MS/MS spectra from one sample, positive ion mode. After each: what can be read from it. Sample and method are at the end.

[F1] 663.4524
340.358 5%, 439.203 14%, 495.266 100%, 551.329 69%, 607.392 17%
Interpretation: Likely Tris(2,4-di-tert-butylphenyl)phosphate, CC(C)(C)c1ccc(OP(=O)(Oc2ccc(C(C)(C)C)cc2C(C)(C)C)Oc2ccc(C(C)(C)C)cc2C(C)(C)C)c(C(C)(C)C)c1 or a close isomer (C42H63O4P, [M+H]+). (p = 0.75). Observed at 4126 s.
Candidates for C42H63O4P [M+H]+, with the chance of each: Tris(2,4-di-tert-butylphenyl)phosphate, CC(C)(C)c1ccc(OP(=O)(Oc2ccc(C(C)(C)C)cc2C(C)(C)C)Oc2ccc(C(C)(C)C)cc2C(C)(C)C)c(C(C)(C)C)c1: 0.40; tris(3,5-ditert-butylphenyl) phosphate, CC(C)(C)c1cc(OP(=O)(Oc2cc(C(C)(C)C)cc(C(C)(C)C)c2)Oc2cc(C(C)(C)C)cc(C(C)(C)C)c2)cc(C(C)(C)C)c1: 0.04; other: 0.56
Assigned peaks: 607.392 = C38H56O4P+ loss of C4H8; 551.329 = C34H48O4P+; 495.266 = C30H40O4P+; 439.203 = C26H32O4P+

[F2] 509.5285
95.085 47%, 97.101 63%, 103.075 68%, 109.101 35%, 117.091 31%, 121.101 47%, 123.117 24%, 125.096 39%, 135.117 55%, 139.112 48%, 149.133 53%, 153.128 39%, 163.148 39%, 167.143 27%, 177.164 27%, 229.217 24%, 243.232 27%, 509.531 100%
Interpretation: [M+H]+ of C34H68O2; a weak lead is Methyl Tritriacontanoate, CCCCCCCCCCCCCCCCCCCCCCCCCCCCCCCCC(=O)OC or something close to it. Likely class: Fatty Acyls. (p = 0.51). Observed at 4132 s.
Candidates for C34H68O2 [M+H]+, with the chance of each: Methyl Tritriacontanoate, CCCCCCCCCCCCCCCCCCCCCCCCCCCCCCCCC(=O)OC: 0.14; decyl tetracosanoate, CCCCCCCCCCCCCCCCCCCCCCCC(=O)OCCCCCCCCCC: 0.08; octyl hexacosanoate, CCCCCCCCCCCCCCCCCCCCCCCCCC(=O)OCCCCCCCC: 0.06; other: 0.72
Assigned peaks: 509.531 = C34H69O2+ precursor; 243.232 = C15H31O2+; 229.217 = C14H29O2+; 177.164 = C13H21+; 167.143 = C11H19O+; 163.148 = C12H19+; 153.128 = C10H17O+; 149.133 = C11H17+; 139.112 = C9H15O+; 135.117 = C10H15+; 125.096 = C8H13O+; 123.117 = C9H15+; 121.101 = C9H13+; 117.091 = C6H13O2+; 109.101 = C8H13+; 103.075 = C5H11O2+; 97.101 = C7H13+; 95.085 = C7H11+

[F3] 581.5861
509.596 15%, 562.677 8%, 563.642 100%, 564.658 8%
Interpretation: Likely inorganic or metal-containing ion. (p = 0.65). Observed at 4134 s.

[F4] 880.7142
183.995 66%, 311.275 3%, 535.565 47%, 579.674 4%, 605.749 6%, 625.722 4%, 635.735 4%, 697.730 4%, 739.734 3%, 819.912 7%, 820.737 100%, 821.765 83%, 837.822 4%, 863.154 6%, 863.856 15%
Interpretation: Best ion formula, uncertain: C52H99NO7P+. Observed at 4124 s.

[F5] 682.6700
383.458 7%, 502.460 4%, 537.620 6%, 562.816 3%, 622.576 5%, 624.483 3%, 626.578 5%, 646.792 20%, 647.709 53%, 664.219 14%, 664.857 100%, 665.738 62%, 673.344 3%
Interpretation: Best ion formula, uncertain: C43H88NO4+. Some main peaks are unassigned, so the spectrum may be mixed. Observed at 4107 s.

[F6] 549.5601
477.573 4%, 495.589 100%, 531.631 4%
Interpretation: Best ion formula, uncertain: C37H73O2+. This scan alone may not settle the call. Some main peaks are unassigned, so the spectrum may be mixed. Observed at 4095 s.

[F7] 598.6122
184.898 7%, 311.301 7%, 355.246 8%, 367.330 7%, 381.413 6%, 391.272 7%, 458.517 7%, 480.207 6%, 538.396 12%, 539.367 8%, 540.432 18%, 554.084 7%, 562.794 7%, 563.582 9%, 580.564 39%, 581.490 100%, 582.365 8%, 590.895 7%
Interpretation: Best ion formula, uncertain: C38H80NO3+. This scan alone may not settle the call. Some main peaks are unassigned, so the spectrum may be mixed. Observed at 4136 s.

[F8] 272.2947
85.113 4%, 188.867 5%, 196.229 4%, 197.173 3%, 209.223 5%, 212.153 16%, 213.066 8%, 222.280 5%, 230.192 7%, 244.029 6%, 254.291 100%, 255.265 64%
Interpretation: Best ion formula, uncertain: C17H38NO+. Some main peaks are unassigned, so the spectrum may be mixed. Observed at 4125 s.

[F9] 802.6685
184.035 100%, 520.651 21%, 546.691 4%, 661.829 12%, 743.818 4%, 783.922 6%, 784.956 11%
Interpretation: Best ion formula, uncertain: C46H93NO7P+. This scan alone may not settle the call. Observed at 4116 s.

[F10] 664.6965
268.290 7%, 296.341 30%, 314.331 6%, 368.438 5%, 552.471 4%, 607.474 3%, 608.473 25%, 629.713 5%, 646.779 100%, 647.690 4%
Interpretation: Composition C44H90NO2+; not identified further. This scan alone may not settle the call. Some main peaks are unassigned, so the spectrum may be mixed. Observed at 4097 s.

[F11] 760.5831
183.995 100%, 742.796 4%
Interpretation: Tentatively the lipid PC 34:1 (C42H82NO8P, [M+H]+). (p = 0.51). Observed at 4113 s.

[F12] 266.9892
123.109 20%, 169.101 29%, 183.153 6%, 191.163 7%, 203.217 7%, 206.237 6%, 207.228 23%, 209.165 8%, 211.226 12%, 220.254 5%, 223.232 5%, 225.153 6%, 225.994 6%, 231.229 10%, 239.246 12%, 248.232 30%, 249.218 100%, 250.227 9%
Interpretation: Likely inorganic or metal-containing ion. This scan alone may not settle the call. (p = 0.78). Observed at 4140 s.

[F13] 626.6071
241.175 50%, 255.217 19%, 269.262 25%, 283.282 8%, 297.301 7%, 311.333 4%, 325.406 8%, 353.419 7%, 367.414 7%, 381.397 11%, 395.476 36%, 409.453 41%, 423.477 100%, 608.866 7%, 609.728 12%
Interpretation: Best ion formula, uncertain: C39H80NO4+. This scan alone may not settle the call. Some main peaks are unassigned, so the spectrum may be mixed. Observed at 4109 s.

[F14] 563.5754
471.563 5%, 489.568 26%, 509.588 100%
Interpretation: Likely inorganic or metal-containing ion. This scan alone may not settle the call. (p = 0.78). Observed at 4131 s.

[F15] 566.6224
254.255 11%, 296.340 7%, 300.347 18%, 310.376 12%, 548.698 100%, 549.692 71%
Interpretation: Composition C38H80NO+; not identified further. This scan alone may not settle the call. Observed at 4141 s.

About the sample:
Source: Homo sapiens
MS platform: LTQ Orbitrap Velos
Material: Calu-3 2B4 cells
Treatment: MERS-CoV delta4b mutant infection
Time: 7 hours
Method: lipidomics, positive mode
Data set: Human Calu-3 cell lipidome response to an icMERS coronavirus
